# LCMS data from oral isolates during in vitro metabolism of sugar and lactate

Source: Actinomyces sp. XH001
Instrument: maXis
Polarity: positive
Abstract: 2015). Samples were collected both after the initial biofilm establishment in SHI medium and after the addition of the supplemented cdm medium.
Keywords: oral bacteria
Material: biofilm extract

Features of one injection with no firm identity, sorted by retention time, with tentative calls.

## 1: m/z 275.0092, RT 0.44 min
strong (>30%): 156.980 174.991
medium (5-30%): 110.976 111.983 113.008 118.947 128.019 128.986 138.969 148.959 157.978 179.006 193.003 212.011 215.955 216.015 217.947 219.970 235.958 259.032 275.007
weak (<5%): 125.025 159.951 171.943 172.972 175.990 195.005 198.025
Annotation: Likely metal adduct ion. This scan alone may not settle the call.

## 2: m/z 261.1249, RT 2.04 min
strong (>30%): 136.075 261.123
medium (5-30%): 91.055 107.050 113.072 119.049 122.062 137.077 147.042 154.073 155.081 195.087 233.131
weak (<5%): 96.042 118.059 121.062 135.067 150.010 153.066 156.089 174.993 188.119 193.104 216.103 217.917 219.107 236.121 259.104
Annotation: Likely cyclo(tyrosyl-prolyl), O=C1NC(Cc2ccc(O)cc2)C(=O)N2CCCC12 or a close isomer (C14H16N2O3, [M+H]+). Class: Carboxylic acids and derivatives.
Peaks: m/z 91.055 C7H7+; m/z 107.050 C7H7O+; m/z 113.072 C5H9N2O+; m/z 119.049 C8H7O+; m/z 121.062 C3H9N2O3+; m/z 136.075 C8H10NO+; m/z 147.042 C9H7O2+; m/z 153.066 C7H9N2O2+; m/z 155.081 C7H11N2O2+; m/z 216.103 C13H14NO2+ (CH3NO lost); m/z 261.123 C14H17N2O3+ (precursor)
Ranked candidates for C14H16N2O3 [M+H]+: cyclo(tyrosyl-prolyl), O=C1NC(Cc2ccc(O)cc2)C(=O)N2CCCC12, p=0.77; O=C1NC2CCCN(C2=O)C1Cc1ccc(O)cc1, p=0.05; O=C1C(Cc2ccc(O)cc2)NC=C2CC(O)CN12 (in silico), p=0.03; other, p=0.15

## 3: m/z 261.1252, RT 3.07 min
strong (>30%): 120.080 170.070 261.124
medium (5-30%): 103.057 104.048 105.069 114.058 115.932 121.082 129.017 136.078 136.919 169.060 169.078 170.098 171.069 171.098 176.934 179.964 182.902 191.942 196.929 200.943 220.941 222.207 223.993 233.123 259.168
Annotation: Ion formula probably C14H17N2O3+.

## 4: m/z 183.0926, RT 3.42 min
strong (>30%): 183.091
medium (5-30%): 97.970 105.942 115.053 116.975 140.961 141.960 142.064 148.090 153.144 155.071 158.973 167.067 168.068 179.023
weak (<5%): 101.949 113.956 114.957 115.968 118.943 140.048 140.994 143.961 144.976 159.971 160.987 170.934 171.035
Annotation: Ion formula probably C12H11N2+.

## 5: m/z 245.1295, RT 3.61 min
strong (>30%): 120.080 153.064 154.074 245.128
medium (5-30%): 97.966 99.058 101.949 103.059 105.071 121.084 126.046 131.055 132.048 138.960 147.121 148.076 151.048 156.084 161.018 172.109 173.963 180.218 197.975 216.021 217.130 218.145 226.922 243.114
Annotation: Likely formula C14H16N2O2 ([M+H]+, ion C14H17N2O2+).

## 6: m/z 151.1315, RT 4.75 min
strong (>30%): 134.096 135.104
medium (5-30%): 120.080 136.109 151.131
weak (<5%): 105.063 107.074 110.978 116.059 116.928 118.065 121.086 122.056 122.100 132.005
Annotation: Ion formula probably C10H16N+. The selected precursor is its M+1 isotope peak.

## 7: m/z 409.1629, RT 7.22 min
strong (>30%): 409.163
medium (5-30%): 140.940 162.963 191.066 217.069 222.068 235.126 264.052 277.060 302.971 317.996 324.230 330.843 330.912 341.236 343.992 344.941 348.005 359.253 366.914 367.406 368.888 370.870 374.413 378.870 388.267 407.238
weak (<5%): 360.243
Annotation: Ion formula probably C22H26NaO6+. This ion alone may not settle the call.

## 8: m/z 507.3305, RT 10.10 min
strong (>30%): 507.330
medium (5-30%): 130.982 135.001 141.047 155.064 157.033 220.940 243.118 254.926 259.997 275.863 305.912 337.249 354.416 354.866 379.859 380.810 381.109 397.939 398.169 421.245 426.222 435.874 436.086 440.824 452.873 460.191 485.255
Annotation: Ion formula probably C29H47O7+. This scan alone may not settle the call. Some main peaks are unassigned, so the spectrum may be mixed.

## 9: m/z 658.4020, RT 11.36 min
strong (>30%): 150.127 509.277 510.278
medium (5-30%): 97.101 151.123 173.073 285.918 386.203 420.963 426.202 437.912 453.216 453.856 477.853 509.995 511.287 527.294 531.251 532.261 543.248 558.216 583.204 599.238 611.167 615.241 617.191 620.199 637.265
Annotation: By mass alone: 151.123 C9H15N2+, 97.101 C7H13+.

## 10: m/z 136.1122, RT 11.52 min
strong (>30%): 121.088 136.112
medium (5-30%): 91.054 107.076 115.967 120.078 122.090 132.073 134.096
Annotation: Composition C9H14N+; not identified further. This scan alone may not settle the call.

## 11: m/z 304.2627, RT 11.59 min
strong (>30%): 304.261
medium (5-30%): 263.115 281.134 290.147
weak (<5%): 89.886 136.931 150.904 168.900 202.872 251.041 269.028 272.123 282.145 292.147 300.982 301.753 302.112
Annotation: Composition C18H35NNaO+; not identified further. This ion alone may not settle the call.

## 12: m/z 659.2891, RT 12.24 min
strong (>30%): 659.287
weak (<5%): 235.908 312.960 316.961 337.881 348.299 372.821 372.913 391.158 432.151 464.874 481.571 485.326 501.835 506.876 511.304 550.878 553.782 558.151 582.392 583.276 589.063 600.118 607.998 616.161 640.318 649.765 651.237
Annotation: Ion formula probably C33H50NaO8P2+. This ion alone may not settle the call.

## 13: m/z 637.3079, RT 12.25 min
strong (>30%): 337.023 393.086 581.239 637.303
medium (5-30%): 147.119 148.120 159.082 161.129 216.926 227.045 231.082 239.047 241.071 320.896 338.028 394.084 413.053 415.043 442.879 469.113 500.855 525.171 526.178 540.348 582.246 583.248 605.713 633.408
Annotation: Ion formula probably C33H51O8P2+.
Peaks: m/z 159.082 C11H11O+; m/z 227.045 C10H12O4P+; m/z 231.082 C17H11O+; m/z 393.086 C15H23O8P2+; m/z 413.053 C17H19O8P2+; m/z 469.113 C21H27O8P2+; m/z 581.239 C29H43O8P2+ (C4H8 lost); m/z 637.303 C33H51O8P2+ (precursor)
Ranked candidates for C33H50O8P2 [M+H]+: CC(C)(C)c1ccc(OP2(=O)OCC3(CO2)COP(=O)(Oc2ccc(C(C)(C)C)cc2C(C)(C)C)OC3)c(C(C)(C)C)c1, p=0.47; other, p=0.53

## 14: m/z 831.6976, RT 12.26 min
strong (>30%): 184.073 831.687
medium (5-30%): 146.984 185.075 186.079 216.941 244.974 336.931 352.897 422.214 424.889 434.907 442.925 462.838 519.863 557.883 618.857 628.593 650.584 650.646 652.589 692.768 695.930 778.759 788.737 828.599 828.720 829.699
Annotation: A weak lead: SM 42:0;O4, C47H97N2O8P, [M+H-H2O]+.
Peaks: m/z 146.984 C4H4O4P+; m/z 184.073 C5H15NO4P+; m/z 650.646 C42H84NO3+; m/z 831.687 C47H96N2O7P+ (precursor)

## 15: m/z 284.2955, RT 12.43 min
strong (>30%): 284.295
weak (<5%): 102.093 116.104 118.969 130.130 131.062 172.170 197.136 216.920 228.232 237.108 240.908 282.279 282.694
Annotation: Ion formula probably C18H38NO+.

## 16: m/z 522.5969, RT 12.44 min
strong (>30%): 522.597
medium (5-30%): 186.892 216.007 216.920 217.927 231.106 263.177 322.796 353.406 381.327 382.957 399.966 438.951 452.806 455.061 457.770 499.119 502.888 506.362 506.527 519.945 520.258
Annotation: Ion formula probably C36H76N+. This scan alone may not settle the call.

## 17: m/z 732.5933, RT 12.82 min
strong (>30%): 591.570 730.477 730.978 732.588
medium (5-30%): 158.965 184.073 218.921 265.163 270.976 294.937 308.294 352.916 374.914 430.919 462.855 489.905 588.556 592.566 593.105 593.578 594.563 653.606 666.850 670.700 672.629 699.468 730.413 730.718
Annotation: Ion formula probably C41H83NO7P+. Some main peaks are unassigned, so the spectrum may be mixed.

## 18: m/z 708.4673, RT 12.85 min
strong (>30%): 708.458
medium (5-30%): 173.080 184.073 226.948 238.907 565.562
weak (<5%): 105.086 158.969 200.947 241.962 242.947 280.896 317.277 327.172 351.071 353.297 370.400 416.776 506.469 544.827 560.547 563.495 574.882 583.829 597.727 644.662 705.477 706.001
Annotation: Ion formula probably C39H67NO8P+. This scan alone may not settle the call.

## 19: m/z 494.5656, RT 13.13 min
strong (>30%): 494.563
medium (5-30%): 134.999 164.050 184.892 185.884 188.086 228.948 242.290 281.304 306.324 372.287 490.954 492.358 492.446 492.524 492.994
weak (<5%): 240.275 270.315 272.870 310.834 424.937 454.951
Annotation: Ion formula probably C34H72N+. This scan alone may not settle the call.
